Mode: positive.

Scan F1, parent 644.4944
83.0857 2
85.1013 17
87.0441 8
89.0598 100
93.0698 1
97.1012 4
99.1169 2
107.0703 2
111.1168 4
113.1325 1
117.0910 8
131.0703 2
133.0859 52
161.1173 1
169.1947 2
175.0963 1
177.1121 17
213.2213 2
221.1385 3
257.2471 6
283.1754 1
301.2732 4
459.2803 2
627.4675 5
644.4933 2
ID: Peaks explained: 133.0859 C6H13O3+, 89.0598 C4H9O2+. [M+NH4]+ of C32H66O11; a weak lead is CCCCCCCCCCCCOCCOCCOCCOCCOCCOCCOCCOCCOCCOCCO or something close to it. Class: Organooxygen compounds. Observed at 10.8 min.
Chance of each structure for C32H66O11 [M+NH4]+: CCCCCCCCCCCCOCCOCCOCCOCCOCCOCCOCCOCCOCCOCCO, p=0.67; CC(C)CC(C)CC(CC(C)C)OCCOCCOCCOCCOCCOCCOCCOCCOCCOCCO, p=0.03; none of these, p=0.30

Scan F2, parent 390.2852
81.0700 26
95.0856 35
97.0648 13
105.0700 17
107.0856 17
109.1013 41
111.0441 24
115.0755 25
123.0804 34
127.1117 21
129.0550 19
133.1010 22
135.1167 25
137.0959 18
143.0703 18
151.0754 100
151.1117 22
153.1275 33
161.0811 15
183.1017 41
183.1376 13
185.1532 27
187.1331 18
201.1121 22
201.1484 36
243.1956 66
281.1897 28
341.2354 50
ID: Likely formula C20H36O6 ([M+NH4]+, ion C20H40NO6+). A better scan would help confirm this. Observed at 10.8 min.

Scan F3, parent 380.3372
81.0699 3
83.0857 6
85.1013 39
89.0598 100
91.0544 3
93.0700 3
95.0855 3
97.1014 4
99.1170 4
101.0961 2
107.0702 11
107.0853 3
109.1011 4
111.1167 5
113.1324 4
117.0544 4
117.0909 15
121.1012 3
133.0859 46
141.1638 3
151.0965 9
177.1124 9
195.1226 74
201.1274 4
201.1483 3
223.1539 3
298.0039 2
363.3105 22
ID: Fragment formulas: 195.1226 C8H19O5+, 85.1013 C6H13+. Likely 3,6,9,12-Tetraoxatetracosan-1-ol, CCCCCCCCCCCCOCCOCCOCCOCCO or a close isomer (C20H42O5, [M+NH4]+). Observed at 10.9 min.
Chance of each structure for C20H42O5 [M+NH4]+: 3,6,9,12-Tetraoxatetracosan-1-ol, CCCCCCCCCCCCOCCOCCOCCOCCO, p=0.81; 2-[2-[2-[2-(3-methylundecoxy)ethoxy]ethoxy]ethoxy]ethanol, CCCCCCCCC(C)CCOCCOCCOCCOCCO, p=0.06; none of these, p=0.13

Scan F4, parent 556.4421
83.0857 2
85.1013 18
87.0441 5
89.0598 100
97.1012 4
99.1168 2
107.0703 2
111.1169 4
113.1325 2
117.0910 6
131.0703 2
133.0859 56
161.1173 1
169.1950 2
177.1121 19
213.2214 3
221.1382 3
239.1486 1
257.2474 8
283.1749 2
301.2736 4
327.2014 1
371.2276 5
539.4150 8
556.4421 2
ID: Fragments: 133.0859 C6H13O3+, 89.0598 C4H9O2+. [M+NH4]+ of C28H58O9; a weak lead is Octaethylene glycol monododecyl ether, CCCCCCCCCCCCOCCOCCOCCOCCOCCOCCOCCOCCO or something close to it. Class: Organooxygen compounds. Observed at 10.9 min.
Chance of each structure for C28H58O9 [M+NH4]+: Octaethylene glycol monododecyl ether, CCCCCCCCCCCCOCCOCCOCCOCCOCCOCCOCCOCCO, p=0.58; none of these, p=0.42

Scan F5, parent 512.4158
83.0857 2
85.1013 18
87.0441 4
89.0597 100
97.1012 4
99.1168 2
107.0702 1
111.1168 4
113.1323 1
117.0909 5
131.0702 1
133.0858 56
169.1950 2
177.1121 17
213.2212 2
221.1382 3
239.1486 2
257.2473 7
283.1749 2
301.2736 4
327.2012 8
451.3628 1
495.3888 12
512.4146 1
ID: Assigned ions: 177.1121 C8H17O4+, 133.0858 C6H13O3+, 89.0597 C4H9O2+, 85.1013 C6H13+. [M+NH4]+ of C26H54O8; a weak lead is Dodecylheptaglycol, CCCCCCCCCCCCOCCOCCOCCOCCOCCOCCOCCO or something close to it. Class: Organooxygen compounds. Observed at 10.9 min.
Chance of each structure for C26H54O8 [M+NH4]+: Dodecylheptaglycol, CCCCCCCCCCCCOCCOCCOCCOCCOCCOCCOCCO, p=0.56; none of these, p=0.44

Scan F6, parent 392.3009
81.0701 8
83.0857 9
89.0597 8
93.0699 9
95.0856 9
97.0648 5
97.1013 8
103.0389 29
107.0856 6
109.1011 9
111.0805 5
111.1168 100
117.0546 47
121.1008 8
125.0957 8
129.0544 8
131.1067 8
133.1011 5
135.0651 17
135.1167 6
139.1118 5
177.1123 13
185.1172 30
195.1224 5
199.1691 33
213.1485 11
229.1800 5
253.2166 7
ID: Likely formula C20H38O6 ([M+NH4]+, ion C20H42NO6+). Observed at 10.9 min.

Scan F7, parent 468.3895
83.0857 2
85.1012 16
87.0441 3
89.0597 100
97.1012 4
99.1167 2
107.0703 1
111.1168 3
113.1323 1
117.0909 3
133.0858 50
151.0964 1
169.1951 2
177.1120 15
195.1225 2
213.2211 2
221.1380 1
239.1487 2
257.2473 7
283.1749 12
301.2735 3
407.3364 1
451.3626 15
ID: Fragments: 451.3626 C24H51O7+, 283.1749 C12H27O7+, 257.2473 C16H33O2+, 85.1012 C6H13+. Likely formula C24H50O7 ([M+NH4]+, ion C24H54NO7+). Class: Organooxygen compounds. Observed at 10.9 min.
Chance of each structure for C24H50O7 [M+NH4]+: Hexaethylene glycol monododecyl ether, CCCCCCCCCCCCOCCOCCOCCOCCOCCOCCO, p=0.33; CCCCCCCCCCC(C)OCCOCCOCCOCCOCCOCCO (in silico), p=0.05; none of these, p=0.62

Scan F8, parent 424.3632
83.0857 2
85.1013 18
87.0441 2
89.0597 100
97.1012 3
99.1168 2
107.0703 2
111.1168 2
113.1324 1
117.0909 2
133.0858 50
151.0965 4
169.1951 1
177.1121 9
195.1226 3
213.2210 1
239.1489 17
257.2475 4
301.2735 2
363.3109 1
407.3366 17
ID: Main product ions: 407.3366 C22H47O6+, 239.1489 C10H23O6+, 85.1013 C6H13+. Likely Laureth-5, CCCCCCCCCCCCOCCOCCOCCOCCOCCO or a close isomer (C22H46O6, [M+NH4]+). Class: Organooxygen compounds. Observed at 10.9 min.
Chance of each structure for C22H46O6 [M+NH4]+: Laureth-5, CCCCCCCCCCCCOCCOCCOCCOCCOCCO, p=0.82; none of these, p=0.18

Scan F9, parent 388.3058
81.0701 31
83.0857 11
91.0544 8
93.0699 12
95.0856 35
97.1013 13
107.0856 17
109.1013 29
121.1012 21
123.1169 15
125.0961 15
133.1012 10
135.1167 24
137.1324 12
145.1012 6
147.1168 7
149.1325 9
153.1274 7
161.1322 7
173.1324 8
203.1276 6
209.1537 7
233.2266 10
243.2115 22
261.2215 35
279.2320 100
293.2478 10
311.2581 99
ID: Fragments: 311.2581 C19H35O3+, 279.2320 C18H31O2+, 261.2215 C18H29O+, 95.0856 C7H11+. [M+NH4]+ of C21H38O5; a weak lead is CCCCCCC(CC1OC1CCCCCCCC(=O)OC)OC(C)=O or something close to it. Class: Fatty Acyls. Observed at 10.9 min.
Chance of each structure for C21H38O5 [M+NH4]+: CCCCCCC(CC1OC1CCCCCCCC(=O)OC)OC(C)=O, p=0.16; none of these, p=0.84

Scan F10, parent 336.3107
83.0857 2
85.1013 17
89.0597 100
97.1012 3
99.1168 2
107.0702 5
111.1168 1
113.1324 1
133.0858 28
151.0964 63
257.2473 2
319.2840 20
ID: Fragment formulas: 319.2840 C18H39O4+, 151.0964 C6H15O4+, 107.0702 C4H11O3+, 85.1013 C6H13+. Likely Triethylene Glycol Monododecyl Ether, CCCCCCCCCCCCOCCOCCOCCO or a close isomer (C18H38O4, [M+NH4]+). Class: Organooxygen compounds. Observed at 10.9 min.
Chance of each structure for C18H38O4 [M+NH4]+: Triethylene Glycol Monododecyl Ether, CCCCCCCCCCCCOCCOCCOCCO, p=0.72; 2-[2-[2-(10-methylundecoxy)ethoxy]ethoxy]ethanol, CC(C)CCCCCCCCCOCCOCCOCCO, p=0.06; 2-[2-[2-(3-methylundecoxy)ethoxy]ethoxy]ethanol, CCCCCCCCC(C)CCOCCOCCOCCO, p=0.05; 2-[2-[2-(9-methylundecoxy)ethoxy]ethoxy]ethanol, CCC(C)CCCCCCCCOCCOCCOCCO, p=0.04; 2-[2-[2-(5-methylundecoxy)ethoxy]ethoxy]ethanol, CCCCCCC(C)CCCCOCCOCCOCCO, p=0.03; none of these, p=0.10

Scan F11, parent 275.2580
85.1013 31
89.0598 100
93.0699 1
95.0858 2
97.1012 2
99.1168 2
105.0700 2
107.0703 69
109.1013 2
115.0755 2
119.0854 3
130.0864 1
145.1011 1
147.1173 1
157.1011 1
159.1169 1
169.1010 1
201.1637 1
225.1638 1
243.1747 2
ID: Main product ions: 107.0703 C4H11O3+, 85.1013 C6H13+. Likely 2-(2-dodecoxyethoxy)ethanol, CCCCCCCCCCCCOCCOCCO or a close isomer (C16H34O3, [M+H]+). Class: Organooxygen compounds. Observed at 11.0 min.
Chance of each structure for C16H34O3 [M+H]+: 2-(2-dodecoxyethoxy)ethanol, CCCCCCCCCCCCOCCOCCO, p=0.75; none of these, p=0.25

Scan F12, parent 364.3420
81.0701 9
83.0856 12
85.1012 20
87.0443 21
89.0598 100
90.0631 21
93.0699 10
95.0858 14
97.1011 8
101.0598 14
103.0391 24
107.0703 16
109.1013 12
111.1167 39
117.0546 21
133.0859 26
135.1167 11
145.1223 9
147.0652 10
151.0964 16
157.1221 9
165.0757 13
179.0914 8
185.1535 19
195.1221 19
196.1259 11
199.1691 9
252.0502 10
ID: By mass alone: 133.0859 C6H13O3+, 117.0546 C5H9O3+, 111.1167 C8H15+, 103.0391 C4H7O3+, 89.0598 C4H9O2+. Observed at 11.0 min.

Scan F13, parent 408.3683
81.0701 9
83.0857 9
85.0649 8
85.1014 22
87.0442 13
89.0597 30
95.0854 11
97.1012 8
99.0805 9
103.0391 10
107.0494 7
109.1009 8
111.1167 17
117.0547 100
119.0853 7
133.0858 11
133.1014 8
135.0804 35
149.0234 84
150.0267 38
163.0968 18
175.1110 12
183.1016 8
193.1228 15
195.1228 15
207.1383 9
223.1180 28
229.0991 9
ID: [M+NH4]+ of C22H46O5; a weak lead is 2-[2-[2-(2-tetradecoxyethoxy)ethoxy]ethoxy]ethanol, CCCCCCCCCCCCCCOCCOCCOCCOCCO or something close to it. A better scan would help confirm this. Observed at 11.0 min.
Chance of each structure for C22H46O5 [M+NH4]+: 2-[2-[2-(2-tetradecoxyethoxy)ethoxy]ethoxy]ethanol, CCCCCCCCCCCCCCOCCOCCOCCOCCO, p=0.60; none of these, p=0.40

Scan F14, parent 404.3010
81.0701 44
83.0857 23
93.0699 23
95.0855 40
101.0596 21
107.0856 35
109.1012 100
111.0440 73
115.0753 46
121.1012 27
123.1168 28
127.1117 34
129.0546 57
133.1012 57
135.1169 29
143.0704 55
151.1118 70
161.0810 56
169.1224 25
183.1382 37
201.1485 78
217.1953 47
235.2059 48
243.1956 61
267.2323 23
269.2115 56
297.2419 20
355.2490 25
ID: Main product ions: 201.1485 C11H21O3+, 111.0440 C6H7O2+, 109.1012 C8H13+. Likely formula C21H38O6 ([M+NH4]+, ion C21H42NO6+). Observed at 11.0 min.

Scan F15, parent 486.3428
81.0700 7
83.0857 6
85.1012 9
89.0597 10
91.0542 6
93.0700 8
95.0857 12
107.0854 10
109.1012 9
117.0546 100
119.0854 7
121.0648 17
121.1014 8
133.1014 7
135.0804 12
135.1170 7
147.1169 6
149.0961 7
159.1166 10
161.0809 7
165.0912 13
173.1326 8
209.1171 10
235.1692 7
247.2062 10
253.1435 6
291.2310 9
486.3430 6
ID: Main product ions: 121.0648 C8H9O+, 117.0546 C5H9O3+. [M+NH4]+ of C26H44O7; a weak lead is CCCCCCCCCc1ccc(OCCOCCOCCOCCOCC(=O)OC)cc1 or something close to it. Observed at 11.0 min.

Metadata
Source given for the study: environmental samples
Mass spectrometer: Q Exactive
Preparation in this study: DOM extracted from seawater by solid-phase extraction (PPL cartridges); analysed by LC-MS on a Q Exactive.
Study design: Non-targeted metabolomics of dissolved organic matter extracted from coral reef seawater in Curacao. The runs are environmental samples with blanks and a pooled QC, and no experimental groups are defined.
Setting: coral reef
Method: Q Exactive LC-MS
Extract: solid-phase extraction (PPL)
Material: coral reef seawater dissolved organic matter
Data set: DOM - Curacao Coral Reef
